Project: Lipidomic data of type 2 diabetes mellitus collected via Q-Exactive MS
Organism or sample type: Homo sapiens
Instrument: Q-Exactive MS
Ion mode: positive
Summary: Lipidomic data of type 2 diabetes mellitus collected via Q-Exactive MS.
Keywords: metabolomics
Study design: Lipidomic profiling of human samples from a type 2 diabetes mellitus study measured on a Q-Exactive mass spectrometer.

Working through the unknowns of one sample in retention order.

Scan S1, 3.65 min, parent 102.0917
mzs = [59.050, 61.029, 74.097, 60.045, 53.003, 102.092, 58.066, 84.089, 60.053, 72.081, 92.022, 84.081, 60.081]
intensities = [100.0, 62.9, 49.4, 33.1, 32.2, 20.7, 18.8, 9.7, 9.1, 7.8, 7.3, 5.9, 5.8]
assignment = ["C3H7O+ (C2H5N lost)", "", "C4H12N+ (CO lost)", "C2H6NO+ (C3H6 lost)", "", "C5H12NO+ (precursor)", "C3H8N+ (C2H4O lost)", "", "", "C4H10N+ (CH2O lost)", "", "C5H10N+ (H2O lost)", "C3H10N+ (C2H2O lost)"]
-> Ion formula probably C5H12NO+.

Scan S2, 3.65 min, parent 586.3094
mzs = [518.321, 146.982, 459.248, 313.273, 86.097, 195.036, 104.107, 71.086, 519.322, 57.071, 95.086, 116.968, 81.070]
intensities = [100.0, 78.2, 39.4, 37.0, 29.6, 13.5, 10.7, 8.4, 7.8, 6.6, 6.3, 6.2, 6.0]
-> Low-mass fragments fit 104.107 C5H14NO+, 95.086 C7H11+, 86.097 C5H12N+, 81.070 C6H9+, 71.086 C5H11+, 57.071 C4H9+. Often a marker: 86.097 (leucine or isoleucine immonium); isomers are possible.

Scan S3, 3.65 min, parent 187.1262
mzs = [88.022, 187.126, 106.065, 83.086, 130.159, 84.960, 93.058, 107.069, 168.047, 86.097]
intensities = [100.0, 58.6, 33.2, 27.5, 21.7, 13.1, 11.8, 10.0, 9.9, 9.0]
assignment = ["C3H6NS+ (C6H13N lost)", "C9H19N2S+ (precursor)", "", "C6H11+", "", "", "C6H7N+•", "", "", "C5H12N+"]
-> [M+H]+ of C9H18N2S; a weak lead is 3-cyclohexyl-1,1-dimethylthiourea, CN(C)C(=S)NC1CCCCC1 or something close to it.
Chance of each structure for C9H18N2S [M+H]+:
3-cyclohexyl-1,1-dimethylthiourea, CN(C)C(=S)NC1CCCCC1 (0.36)
other (0.64)

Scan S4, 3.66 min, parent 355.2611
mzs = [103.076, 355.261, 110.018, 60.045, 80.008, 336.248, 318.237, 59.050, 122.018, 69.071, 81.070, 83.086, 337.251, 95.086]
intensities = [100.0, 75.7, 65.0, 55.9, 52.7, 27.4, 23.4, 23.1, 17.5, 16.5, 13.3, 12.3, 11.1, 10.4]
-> Low-mass fragments fit 103.076 C5H11O2+, 95.086 C7H11+, 83.086 C6H11+, 81.070 C6H9+, 69.071 C5H9+, 60.045 C2H6NO+, 59.050 C3H7O+.

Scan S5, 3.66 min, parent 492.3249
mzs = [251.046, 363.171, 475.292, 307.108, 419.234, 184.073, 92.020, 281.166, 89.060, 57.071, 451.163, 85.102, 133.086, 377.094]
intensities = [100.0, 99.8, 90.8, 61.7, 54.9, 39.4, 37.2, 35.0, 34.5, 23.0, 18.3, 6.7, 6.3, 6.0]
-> The ion is C28H47NO4P+. A better scan would help confirm this.

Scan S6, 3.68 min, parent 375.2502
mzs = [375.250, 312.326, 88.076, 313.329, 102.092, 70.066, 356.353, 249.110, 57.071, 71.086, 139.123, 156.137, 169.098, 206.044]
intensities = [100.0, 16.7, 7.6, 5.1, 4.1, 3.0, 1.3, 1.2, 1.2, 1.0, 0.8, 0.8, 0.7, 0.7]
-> Low-mass fragments fit 102.092 C5H12NO+, 88.076 C4H10NO+, 71.086 C5H11+, 70.066 C4H8N+. Often a marker: 70.066 (proline immonium); isomers are possible.

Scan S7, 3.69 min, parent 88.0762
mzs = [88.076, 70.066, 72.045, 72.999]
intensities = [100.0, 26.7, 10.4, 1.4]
assignment = ["C4H10NO+ (precursor)", "C4H8N+ (H2O lost)", "C3H6NO+ (CH4 lost)", ""]
-> Ion C4H10NO+, likely [M+H]+ of C4H9NO; structure open.

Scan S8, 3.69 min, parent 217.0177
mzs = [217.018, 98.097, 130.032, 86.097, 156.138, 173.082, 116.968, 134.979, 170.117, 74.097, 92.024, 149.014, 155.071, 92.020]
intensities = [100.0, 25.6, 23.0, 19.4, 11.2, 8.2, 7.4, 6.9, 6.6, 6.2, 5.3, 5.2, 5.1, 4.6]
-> Low-mass fragments fit 92.024 C4H2N3+.
